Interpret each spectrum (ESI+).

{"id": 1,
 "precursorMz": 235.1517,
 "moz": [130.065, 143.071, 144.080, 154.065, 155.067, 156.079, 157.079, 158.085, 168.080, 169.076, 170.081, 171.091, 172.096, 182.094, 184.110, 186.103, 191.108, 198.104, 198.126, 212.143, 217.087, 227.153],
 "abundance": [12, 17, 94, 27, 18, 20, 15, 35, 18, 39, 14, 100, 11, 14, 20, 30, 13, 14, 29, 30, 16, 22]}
No confident formula. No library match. Observed at 198 s.

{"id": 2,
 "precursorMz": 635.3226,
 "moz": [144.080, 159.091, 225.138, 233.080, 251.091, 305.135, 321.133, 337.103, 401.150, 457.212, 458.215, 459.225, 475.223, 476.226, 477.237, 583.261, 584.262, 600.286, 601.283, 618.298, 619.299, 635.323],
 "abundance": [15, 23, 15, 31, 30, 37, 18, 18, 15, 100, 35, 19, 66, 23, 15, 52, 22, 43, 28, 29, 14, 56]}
Neutral losses: H2O + NH3 to 600.286. Ranked ion formulas (unconfirmed): C38H43N4O5+ 0.56. If right, neutral C38H42N4O5, [M+H]+. Under C38H43N4O5+: assigned ions: 618.298 C38H40N3O5+, 600.286 C38H38N3O4+, 477.237 C28H33N2O5+, 459.225 C28H31N2O4+, 457.212 C28H29N2O4+, 401.150 C24H21N2O4+, 321.133 C18H17N4O2+, 233.080 C13H13O4+, 225.138 C15H17N2+, 159.091 C10H11N2+, 144.080 C10H10N+. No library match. Observed at 199 s.

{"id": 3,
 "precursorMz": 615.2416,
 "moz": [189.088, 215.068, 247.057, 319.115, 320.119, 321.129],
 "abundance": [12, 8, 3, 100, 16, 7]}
Ranked ion formulas (unconfirmed): C30H40NaO12+ 0.14. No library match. Observed at 200 s.

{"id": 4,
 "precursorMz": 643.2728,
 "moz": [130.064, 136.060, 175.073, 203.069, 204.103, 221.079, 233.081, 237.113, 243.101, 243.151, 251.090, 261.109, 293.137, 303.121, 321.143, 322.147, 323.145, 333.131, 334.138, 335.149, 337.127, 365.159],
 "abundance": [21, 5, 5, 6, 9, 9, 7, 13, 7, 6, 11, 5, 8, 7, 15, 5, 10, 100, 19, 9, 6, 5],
 "ion": ["", "", "C9H12NaO2+", "C12H11O3+", "", "C10H14NaO4+", "C13H13O4+", "", "C15H15O3+", "", "C13H15O5+", "C13H18NaO4+", "C16H21O5+", "", "C19H22NaO3+", "", "C15H24NaO6+", "", "C16H23NaO6+•", "C18H23O6+", "C17H21O7+", "C19H25O7+"]}
Tentative composition C32H44NaO12+. Estimated probability 0.58. Observed at 204 s.

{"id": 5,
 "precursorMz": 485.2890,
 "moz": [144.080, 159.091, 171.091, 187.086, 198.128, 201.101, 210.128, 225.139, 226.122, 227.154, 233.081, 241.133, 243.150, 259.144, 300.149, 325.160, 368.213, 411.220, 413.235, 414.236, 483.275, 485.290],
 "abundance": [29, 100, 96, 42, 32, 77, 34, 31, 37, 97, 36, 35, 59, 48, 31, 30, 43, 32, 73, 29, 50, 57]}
Possibly a dimer of the ion at 243.150. Fragments with one fitting formula: 171.091 C11H11N2+, 159.091 C10H11N2+, 144.080 C10H10N+. No confident formula. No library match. Observed at 206 s.

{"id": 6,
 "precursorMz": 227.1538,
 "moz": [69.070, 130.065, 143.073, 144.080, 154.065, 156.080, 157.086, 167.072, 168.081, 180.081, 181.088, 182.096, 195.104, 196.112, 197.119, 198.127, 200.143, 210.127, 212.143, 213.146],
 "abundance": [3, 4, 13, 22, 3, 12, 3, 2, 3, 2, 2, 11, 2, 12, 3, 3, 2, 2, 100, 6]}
Ion formula C15H19N2+; adduct and structure open. Observed at 208 s.

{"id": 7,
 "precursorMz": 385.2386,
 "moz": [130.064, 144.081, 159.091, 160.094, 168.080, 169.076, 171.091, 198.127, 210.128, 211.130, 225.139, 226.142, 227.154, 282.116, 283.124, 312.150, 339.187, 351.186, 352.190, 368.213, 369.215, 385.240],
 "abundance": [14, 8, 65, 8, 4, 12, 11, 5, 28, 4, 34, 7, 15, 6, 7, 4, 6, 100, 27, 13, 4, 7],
 "ion": ["C9H8N+", "C10H10N+", "C10H11N2+", "", "C12H10N+", "C11H9N2+", "C11H11N2+", "C14H16N+ (C11H13N3 lost)", "C15H16N+ (C10H13N3 lost)", "", "C15H17N2+ (C10H12N2 lost)", "", "C15H19N2+ (C10H10N2 lost)", "", "C20H15N2+ (C5H14N2 lost)", "C21H18N3+ (C4H11N lost)", "C24H23N2+ (CH6N2 lost)", "", "", "C25H26N3+ (NH3 lost)", "", "C25H29N4+ (precursor)"]}
Likely formula C25H28N4 ([M+H]+, ion C25H29N4+). Estimated probability 0.77. Observed at 210 s.

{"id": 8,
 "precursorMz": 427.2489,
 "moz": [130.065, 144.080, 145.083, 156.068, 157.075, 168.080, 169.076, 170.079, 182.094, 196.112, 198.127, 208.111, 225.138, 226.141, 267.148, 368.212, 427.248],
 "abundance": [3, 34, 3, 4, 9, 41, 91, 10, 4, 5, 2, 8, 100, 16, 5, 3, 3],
 "ion": ["", "C10H10N+", "", "", "C10H9N2+", "C12H10N+", "C11H9N2+", "", "", "C14H14N+", "", "C15H14N+", "C15H17N2+", "", "C17H19N2O+ (C10H12N2 lost)", "", "C27H31N4O+ (precursor)"]}
Tentative composition C27H31N4O+. Estimated probability 0.51. Observed at 211 s.

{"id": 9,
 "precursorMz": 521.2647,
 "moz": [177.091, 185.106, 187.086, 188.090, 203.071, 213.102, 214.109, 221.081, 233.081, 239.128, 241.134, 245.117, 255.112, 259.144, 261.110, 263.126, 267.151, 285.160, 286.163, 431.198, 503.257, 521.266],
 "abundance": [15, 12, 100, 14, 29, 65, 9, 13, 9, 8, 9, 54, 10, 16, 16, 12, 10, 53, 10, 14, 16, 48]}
Ranked ion formulas (unconfirmed): C25H42N2NaO6S+ 0.09. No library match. Observed at 214 s.

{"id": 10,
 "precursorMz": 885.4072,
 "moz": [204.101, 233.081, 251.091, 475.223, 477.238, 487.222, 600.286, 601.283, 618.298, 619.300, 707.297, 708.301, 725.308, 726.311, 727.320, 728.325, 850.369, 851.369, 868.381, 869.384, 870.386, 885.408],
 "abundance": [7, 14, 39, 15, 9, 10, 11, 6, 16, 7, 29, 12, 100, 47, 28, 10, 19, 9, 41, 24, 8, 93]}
Neutral losses: NH3 to 868.381, H2O + NH3 to 850.369. No confident formula. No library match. Observed at 214 s.

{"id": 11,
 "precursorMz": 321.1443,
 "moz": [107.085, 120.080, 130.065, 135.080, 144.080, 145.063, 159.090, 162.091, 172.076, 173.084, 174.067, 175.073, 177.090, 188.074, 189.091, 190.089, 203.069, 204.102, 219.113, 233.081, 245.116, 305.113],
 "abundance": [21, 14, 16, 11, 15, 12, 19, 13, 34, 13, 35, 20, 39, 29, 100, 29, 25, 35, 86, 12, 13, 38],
 "ion": ["C8H11+", "C8H10N+", "C9H8N+ (C7H13NO5 lost)", "C9H11O+ (C7H10N2O4 lost)", "C10H10N+ (C6H11NO5 lost)", "", "", "C10H12NO+ (C6H9NO4 lost)", "C11H10NO+ (C5H11NO4 lost)", "C11H11NO+•", "C11H10O2+•", "", "C11H13O2+ (C5H8N2O3 lost)", "", "C12H13O2+ (C4H8N2O3 lost)", "", "C12H11O3+ (C4H10N2O2 lost)", "C12H14NO2+ (C4H7NO3 lost)", "C12H15N2O2+ (C4H6O3 lost)", "C13H13O4+ (C3H8N2O lost)", "C15H17O3+ (CH4N2O2 lost)", "C15H17N2O5+ (CH4 lost)"]}
Tentative composition C16H21N2O5+. Estimated probability 0.70. Observed at 215 s.

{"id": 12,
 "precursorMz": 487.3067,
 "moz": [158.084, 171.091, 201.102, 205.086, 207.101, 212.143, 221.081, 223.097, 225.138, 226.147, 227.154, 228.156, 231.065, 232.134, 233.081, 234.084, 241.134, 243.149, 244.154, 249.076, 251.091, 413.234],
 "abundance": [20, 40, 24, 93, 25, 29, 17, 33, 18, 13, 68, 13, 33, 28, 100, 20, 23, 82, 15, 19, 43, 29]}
Fragments with one fitting formula: 171.091 C11H11N2+. No confident formula. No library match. Observed at 217 s.

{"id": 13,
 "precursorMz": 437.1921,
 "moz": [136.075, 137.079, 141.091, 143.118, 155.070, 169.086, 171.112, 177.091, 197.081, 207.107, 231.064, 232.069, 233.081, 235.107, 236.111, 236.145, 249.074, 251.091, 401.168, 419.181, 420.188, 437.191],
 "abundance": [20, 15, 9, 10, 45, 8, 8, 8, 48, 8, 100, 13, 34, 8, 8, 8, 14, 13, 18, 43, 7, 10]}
Neutral losses: H2O to 419.181. Ranked ion formulas (unconfirmed): C21H29N2O8+ 0.87. If right, neutral C21H28N2O8, [M+H]+. Under C21H29N2O8+: assigned ions: 419.181 C21H27N2O7+, 401.168 C21H25N2O6+, 251.091 C13H15O5+, 249.074 C13H13O5+, 236.111 C9H18NO6+, 235.107 C12H15N2O3+, 233.081 C13H13O4+, 231.064 C13H11O4+, 197.081 C10H13O4+, 177.091 C11H13O2+, 171.112 C8H15N2O2+, 169.086 C9H13O3+, 155.070 C8H11O3+, 143.118 C7H15N2O+, 141.091 C8H13O2+, 136.075 C8H10NO+. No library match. Observed at 217 s.

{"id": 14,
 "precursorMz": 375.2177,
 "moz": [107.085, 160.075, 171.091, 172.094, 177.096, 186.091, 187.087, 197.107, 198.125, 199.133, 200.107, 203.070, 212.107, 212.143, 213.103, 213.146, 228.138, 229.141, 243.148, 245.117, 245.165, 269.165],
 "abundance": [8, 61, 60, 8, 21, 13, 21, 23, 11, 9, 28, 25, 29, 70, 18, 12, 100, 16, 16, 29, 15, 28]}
Fragments with one fitting formula: 171.091 C11H11N2+, 107.085 C8H11+. No confident formula. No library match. Observed at 218 s.

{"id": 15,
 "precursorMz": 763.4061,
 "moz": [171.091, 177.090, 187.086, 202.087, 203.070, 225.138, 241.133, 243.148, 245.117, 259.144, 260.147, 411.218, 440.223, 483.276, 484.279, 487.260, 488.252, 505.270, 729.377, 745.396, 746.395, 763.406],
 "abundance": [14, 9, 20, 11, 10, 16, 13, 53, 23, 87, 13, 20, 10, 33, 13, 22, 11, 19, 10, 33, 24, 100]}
Neutral losses: H2O to 745.396. Fragments with one fitting formula: 171.091 C11H11N2+. No confident formula. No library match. Observed at 220 s.

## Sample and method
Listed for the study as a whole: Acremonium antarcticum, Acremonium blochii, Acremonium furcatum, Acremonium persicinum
MS platform: impact HD
Preparation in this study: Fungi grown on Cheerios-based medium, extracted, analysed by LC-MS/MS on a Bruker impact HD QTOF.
Medium: Cheerios-based medium
Method: LC-MS/MS, Bruker impact HD
Data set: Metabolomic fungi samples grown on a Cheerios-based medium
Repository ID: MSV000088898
